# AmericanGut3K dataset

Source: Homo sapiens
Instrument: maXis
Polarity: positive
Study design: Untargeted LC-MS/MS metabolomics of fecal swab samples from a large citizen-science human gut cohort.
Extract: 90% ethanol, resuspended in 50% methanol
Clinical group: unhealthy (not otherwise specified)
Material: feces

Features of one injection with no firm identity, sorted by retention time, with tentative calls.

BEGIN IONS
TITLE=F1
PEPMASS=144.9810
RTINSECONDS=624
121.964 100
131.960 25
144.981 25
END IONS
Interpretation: Likely inorganic or metal-containing ion. Estimated probability 0.80.

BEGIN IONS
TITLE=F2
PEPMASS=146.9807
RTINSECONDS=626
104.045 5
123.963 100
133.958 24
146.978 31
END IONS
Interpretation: Likely inorganic or metal-containing ion. Estimated probability 0.80.

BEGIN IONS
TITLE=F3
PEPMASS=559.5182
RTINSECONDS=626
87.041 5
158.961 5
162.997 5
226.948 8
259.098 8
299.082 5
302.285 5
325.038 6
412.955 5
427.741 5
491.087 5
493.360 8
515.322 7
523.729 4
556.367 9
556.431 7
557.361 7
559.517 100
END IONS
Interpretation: Best ion formula, uncertain: C34H68N2NaO2+. This ion alone may not settle the call.

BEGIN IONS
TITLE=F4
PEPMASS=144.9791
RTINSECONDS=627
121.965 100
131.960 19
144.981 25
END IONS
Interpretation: Likely inorganic or metal-containing ion. This scan alone may not settle the call. Estimated probability 0.70.

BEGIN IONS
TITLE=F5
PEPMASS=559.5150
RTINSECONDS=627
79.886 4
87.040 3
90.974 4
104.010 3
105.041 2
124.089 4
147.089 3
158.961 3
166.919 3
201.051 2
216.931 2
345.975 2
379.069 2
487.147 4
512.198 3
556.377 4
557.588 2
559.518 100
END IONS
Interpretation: Best ion formula, uncertain: C34H68N2NaO2+. This ion alone may not settle the call.

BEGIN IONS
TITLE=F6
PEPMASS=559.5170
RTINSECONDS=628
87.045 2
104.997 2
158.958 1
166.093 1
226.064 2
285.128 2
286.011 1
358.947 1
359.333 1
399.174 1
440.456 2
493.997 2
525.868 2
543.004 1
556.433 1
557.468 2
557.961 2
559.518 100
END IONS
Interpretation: Best ion formula, uncertain: C34H68N2NaO2+. This ion alone may not settle the call.

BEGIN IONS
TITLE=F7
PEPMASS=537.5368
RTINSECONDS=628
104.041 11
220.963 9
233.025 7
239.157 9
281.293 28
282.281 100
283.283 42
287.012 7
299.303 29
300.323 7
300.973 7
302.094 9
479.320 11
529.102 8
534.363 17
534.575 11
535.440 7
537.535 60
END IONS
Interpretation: Best ion formula, uncertain: C34H69N2O2+. This scan alone may not settle the call.

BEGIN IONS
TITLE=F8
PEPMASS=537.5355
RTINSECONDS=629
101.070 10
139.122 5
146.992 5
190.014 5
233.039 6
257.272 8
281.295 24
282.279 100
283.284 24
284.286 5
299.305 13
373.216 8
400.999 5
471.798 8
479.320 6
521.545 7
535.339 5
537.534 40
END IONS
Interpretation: Ion C34H69N2O2+, likely [M+H]+ of C34H68N2O2; structure open. This scan alone may not settle the call. Estimated probability 0.75.
Ranked candidates for C34H68N2O2 [M+H]+: N-[2-(hexadecanoylamino)ethyl]hexadecanamide, CCCCCCCCCCCCCCCC(=O)NCCNC(=O)CCCCCCCCCCCCCCC, p=0.28; 2-hexyl-N-[2-(2-hexyldecanoylamino)ethyl]decanamide, CCCCCCCCC(CCCCCC)C(=O)NCCNC(=O)C(CCCCCC)CCCCCCCC, p=0.05; none of these, p=0.67

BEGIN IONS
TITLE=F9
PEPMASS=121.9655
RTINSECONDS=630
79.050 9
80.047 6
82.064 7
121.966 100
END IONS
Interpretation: Likely inorganic or metal-containing ion. This scan alone may not settle the call. Estimated probability 0.70.

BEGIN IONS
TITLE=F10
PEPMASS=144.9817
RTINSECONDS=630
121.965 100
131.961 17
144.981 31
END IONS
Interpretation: Likely inorganic or metal-containing ion. Estimated probability 0.80.
